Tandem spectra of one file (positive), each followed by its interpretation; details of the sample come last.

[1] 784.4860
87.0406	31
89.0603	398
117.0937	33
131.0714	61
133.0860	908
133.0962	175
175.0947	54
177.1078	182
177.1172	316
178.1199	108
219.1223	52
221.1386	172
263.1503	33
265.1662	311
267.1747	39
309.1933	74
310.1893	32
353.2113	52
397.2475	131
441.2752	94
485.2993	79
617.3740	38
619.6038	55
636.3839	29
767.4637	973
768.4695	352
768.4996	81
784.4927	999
Likely formula C34H70O18 ([M+NH4]+, ion C34H74NO18+). Retention 5.0 min.
Peaks: 784.4927 C34H74NO18+ precursor; 767.4637 C34H71O18+ loss of NH3; 353.2113 C23H29O3+; 267.1747 C19H23O+; 265.1662 C12H25O6+; 221.1386 C10H21O5+; 219.1223 C10H19O5+; 133.0860 C6H13O3+; 131.0714 C6H11O3+; 89.0603 C4H9O2+
Structure candidates for C34H70O18 [M+NH4]+, most likely first: HO-PEG17-OH, OCCOCCOCCOCCOCCOCCOCCOCCOCCOCCOCCOCCOCCOCCOCCOCCOCCO: 0.30; something else: 0.70

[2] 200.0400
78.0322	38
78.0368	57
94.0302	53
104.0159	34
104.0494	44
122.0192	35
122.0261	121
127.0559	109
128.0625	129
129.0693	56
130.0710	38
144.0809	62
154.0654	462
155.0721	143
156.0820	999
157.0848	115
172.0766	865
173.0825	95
Likely calcium adduct ion: CaC5H12N4S+. Retention 4.6 min.

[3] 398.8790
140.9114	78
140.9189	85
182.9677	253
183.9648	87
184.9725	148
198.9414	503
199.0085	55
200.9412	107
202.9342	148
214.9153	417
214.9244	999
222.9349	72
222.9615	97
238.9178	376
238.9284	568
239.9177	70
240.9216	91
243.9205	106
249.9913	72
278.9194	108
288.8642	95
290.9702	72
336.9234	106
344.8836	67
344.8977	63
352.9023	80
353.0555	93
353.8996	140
Reads as inorganic or metal-containing ion. Retention 0.4 min.

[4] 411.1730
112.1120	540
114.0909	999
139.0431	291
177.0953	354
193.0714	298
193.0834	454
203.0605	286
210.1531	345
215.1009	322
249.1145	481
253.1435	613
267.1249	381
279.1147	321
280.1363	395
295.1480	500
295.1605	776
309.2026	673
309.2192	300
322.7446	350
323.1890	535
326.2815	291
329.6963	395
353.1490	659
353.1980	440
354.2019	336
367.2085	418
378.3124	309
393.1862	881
Likely formula C17H31ClN2O5S ([M+H]+, ion C17H32ClN2O5S+). A better scan would help confirm this. Retention 4.8 min.
Peaks: 309.2192 C17H29N2O3+; 295.1605 C13H28ClN2OS+; 280.1363 C15H22NO2S+; 253.1435 C14H21O4+; 215.1009 C9H15N2O4+; 193.0834 C6H13N2O5+; 177.0953 C8H17O2S+; 139.0431 C4H11O3S+; 114.0909 C6H12NO+; 112.1120 C7H14N+
Structure candidates for C17H31ClN2O5S [M+H]+, most likely first: Pirlimycin, CCC1CCNC(C(=O)NC(C(C)Cl)C2OC(SC)C(O)C(O)C2O)C1: 0.40; CCC1CC(C(=O)NC(C(C)Cl)C2OC(SC)C(O)C(O)C2O)N(C)C1: 0.04; something else: 0.56

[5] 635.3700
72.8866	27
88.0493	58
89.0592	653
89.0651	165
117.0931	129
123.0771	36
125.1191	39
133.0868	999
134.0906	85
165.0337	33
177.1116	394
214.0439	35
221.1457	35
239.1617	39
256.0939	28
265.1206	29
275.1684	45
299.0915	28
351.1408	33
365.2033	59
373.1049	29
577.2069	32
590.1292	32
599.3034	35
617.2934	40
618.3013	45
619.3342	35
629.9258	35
Best ion formula, uncertain: C35H51N6O3S+. The call may need more than this one scan. Retention 4.7 min.
Peaks: 275.1684 C14H27O3S+
Structure candidates for C35H50N6O3S [M+H]+, most likely first: CC(C)c1nc(CN(C)C(=O)NC(CCN2CCOCC2)C(=O)NC(CCC(N)Cc2ccccc2)Cc2ccccc2)cs1: 0.40; something else: 0.60

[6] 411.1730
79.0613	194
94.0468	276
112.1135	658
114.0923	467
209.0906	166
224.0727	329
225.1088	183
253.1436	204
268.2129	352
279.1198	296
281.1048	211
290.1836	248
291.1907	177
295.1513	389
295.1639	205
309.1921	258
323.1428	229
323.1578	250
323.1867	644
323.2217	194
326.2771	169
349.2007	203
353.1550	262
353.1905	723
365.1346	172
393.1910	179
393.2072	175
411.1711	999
Likely formula C17H31ClN2O5S ([M+H]+, ion C17H32ClN2O5S+). Retention 4.8 min.
Peaks: 411.1711 C17H32ClN2O5S+ precursor; 353.1550 C16H30ClO4S+ loss of CH2N2O; 323.1867 C15H31O5S+ loss of C2HClN2; 323.1578 C14H28ClN2O2S+ loss of C3H4O3; 323.1428 C15H28ClO3S+ loss of C2H4N2O2; 309.1921 C14H30ClN2O3+; 295.1639 C15H23N2O4+; 295.1513 C14H28ClO2S+; 281.1048 C14H18ClN2O2+; 279.1198 C13H24ClO2S+; 253.1436 C14H21O4+; 225.1088 C10H22ClOS+; 209.0906 C10H13N2O3+; 114.0923 C6H12NO+; 112.1135 C7H14N+
Structure candidates for C17H31ClN2O5S [M+H]+, most likely first: Pirlimycin, CCC1CCNC(C(=O)NC(C(C)Cl)C2OC(SC)C(O)C(O)C2O)C1: 0.50; CCC1CC(C(=O)NC(C(C)Cl)C2OC(SC)C(O)C(O)C2O)N(C)C1: 0.05; something else: 0.45

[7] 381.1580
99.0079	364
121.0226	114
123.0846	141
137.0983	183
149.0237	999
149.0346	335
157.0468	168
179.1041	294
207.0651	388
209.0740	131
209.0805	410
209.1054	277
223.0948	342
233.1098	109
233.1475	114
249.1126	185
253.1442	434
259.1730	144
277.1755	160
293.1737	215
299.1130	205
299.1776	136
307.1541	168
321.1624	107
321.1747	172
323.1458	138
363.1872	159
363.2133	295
Best ion formula, uncertain: C19H25O8+. The call may need more than this one scan. Retention 6.1 min.
Peaks: 323.1458 C17H23O6+ loss of C2H2O2; 307.1541 C17H23O5+ loss of C2H2O3; 299.1130 C14H19O7+ loss of C5H6O; 293.1737 C17H25O4+ loss of C2O4; 253.1442 C14H21O4+; 249.1126 C14H17O4+; 223.0948 C12H15O4+; 209.0805 C11H13O4+; 207.0651 C11H11O4+; 149.0237 C8H5O3+; 99.0079 C4H3O3+

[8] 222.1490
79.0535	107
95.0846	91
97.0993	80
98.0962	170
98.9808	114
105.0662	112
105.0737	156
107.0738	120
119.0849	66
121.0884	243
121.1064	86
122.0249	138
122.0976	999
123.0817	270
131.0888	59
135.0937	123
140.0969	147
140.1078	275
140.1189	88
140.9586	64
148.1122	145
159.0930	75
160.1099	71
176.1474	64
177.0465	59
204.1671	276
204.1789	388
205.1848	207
Best ion formula, uncertain: C13H20NO2+. Retention 3.6 min.
Peaks: 148.1122 C10H14N+ loss of C3H6O2; 140.1078 C8H14NO+ loss of C5H6O; 123.0817 C8H11O+ loss of C5H9NO; 122.0976 C8H12N+; 122.0249 C6H4NO2+; 119.0849 C9H11+; 98.0962 C6H12N+; 95.0846 C7H11+; 79.0535 C6H7+

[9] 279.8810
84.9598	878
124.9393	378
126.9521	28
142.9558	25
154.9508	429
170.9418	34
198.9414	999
Reads as inorganic or metal-containing ion. Retention 0.4 min.

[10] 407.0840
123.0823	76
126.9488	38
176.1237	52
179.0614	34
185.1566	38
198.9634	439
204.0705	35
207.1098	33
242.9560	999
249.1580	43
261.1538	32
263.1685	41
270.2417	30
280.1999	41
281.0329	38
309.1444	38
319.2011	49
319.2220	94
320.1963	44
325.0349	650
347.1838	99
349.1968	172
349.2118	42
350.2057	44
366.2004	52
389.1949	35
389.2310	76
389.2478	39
Reads as inorganic or metal-containing ion. Retention 6.7 min.

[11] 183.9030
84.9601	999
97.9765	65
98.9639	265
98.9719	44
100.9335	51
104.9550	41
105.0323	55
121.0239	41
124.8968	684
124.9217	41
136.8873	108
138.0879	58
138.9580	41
Reads as inorganic or metal-containing ion. Retention 0.1 min.

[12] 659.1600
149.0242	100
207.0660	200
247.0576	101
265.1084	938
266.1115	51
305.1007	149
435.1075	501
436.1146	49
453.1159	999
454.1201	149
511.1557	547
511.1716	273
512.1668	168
Best ion formula, uncertain: C29H32NaO16+. Retention 7.7 min.
Peaks: 265.1084 C14H17O5+; 207.0660 C11H11O4+; 149.0242 C8H5O3+

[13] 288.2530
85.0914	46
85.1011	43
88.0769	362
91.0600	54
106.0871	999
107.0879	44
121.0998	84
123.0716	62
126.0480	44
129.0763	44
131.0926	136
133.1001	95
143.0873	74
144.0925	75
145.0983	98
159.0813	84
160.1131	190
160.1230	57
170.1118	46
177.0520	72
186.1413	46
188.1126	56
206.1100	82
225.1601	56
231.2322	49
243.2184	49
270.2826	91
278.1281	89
Best ion formula, uncertain: C16H34NO3+. Retention 7.2 min.
Peaks: 231.2322 C14H31O2+ loss of C2H3NO; 133.1001 C10H13+; 121.0998 C9H13+; 106.0871 C4H12NO2+; 88.0769 C4H10NO+; 85.1011 C6H13+
Structure candidates for C16H33NO3 [M+H]+, most likely first: Lauryl diethanolamide, CCCCCCCCCCCC(=O)N(CCO)CCO: 0.32; N-[2-(2-hydroxyethoxy)ethyl]dodecanamide, CCCCCCCCCCCC(=O)NCCOCCO: 0.05; something else: 0.63

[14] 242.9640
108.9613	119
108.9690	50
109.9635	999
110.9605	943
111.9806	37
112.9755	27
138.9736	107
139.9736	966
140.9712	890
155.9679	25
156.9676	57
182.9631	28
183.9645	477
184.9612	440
Reads as inorganic or metal-containing ion. Retention 0.3 min.

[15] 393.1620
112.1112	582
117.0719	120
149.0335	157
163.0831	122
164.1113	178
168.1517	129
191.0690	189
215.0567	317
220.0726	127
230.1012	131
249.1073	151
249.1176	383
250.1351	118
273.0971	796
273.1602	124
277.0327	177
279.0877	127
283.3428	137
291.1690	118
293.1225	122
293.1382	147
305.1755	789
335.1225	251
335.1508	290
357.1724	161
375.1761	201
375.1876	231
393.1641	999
Best ion formula, uncertain: C17H30ClN2O4S+. Another ion of the same compound would help confirm this. Retention 4.9 min.
Peaks: 393.1641 C17H30ClN2O4S+ precursor; 291.1690 C16H23N2O3+; 279.0877 C14H16ClN2O2+; 250.1351 C15H21ClN+; 249.1073 C12H22ClOS+; 230.1012 C14H16NS+; 220.0726 C9H15ClNO3+; 215.0567 C9H12ClN2O2+; 191.0690 C11H11O3+; 164.1113 C7H18NOS+; 149.0335 C7H5N2O2+; 117.0719 C6H13S+; 112.1112 C7H14N+

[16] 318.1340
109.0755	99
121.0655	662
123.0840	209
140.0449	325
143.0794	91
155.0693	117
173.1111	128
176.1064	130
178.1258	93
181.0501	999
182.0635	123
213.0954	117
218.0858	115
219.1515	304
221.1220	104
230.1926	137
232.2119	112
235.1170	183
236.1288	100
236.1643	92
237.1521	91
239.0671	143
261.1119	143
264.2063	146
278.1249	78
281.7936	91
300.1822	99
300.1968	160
Best ion formula, uncertain: C17H20NO5+. Retention 4.5 min.
Peaks: 261.1119 C15H17O4+ loss of C2H3NO; 236.1288 C13H18NO3+ loss of C4H2O2; 181.0501 C9H9O4+; 176.1064 C11H14NO+; 155.0693 C8H11O3+; 121.0655 C8H9O+

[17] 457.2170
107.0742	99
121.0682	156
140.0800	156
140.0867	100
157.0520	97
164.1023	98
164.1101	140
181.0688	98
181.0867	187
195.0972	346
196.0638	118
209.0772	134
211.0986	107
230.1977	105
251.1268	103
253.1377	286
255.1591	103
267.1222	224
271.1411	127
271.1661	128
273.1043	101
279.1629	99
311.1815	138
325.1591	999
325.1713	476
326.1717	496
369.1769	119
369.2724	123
Best ion formula, uncertain: C21H33N2O9+. The call may need more than this one scan. Retention 5.4 min.
Peaks: 325.1591 C12H25N2O8+; 311.1815 C12H27N2O7+; 271.1661 C13H23N2O4+; 267.1222 C14H19O5+; 255.1591 C14H23O4+; 253.1377 C9H21N2O6+; 251.1268 C14H19O4+; 209.0772 C6H13N2O6+; 195.0972 C6H15N2O5+; 181.0867 C10H13O3+

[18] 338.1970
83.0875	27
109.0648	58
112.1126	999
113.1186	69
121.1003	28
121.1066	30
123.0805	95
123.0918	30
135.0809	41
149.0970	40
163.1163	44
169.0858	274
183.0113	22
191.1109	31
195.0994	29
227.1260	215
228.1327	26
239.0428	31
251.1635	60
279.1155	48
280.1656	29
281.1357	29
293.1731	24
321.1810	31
Best ion formula, uncertain: C18H28NO5+. The call may need more than this one scan. Retention 5.1 min.
Peaks: 251.1635 C15H23O3+ loss of C3H5NO2; 227.1260 C12H19O4+; 169.0858 C9H13O3+; 149.0970 C10H13O+; 135.0809 C9H11O+; 123.0805 C8H11O+; 112.1126 C7H14N+; 109.0648 C7H9O+

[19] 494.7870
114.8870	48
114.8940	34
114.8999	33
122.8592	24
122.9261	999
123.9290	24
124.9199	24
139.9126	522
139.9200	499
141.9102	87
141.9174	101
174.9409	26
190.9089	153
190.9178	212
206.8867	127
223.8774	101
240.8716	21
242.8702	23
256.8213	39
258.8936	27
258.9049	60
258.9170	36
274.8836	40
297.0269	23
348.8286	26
Reads as inorganic or metal-containing ion. Retention 0.4 min.

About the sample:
Run type: blank
Study: CoverCrop RootExudates LCMS/MS DDA
Keywords: cover crops
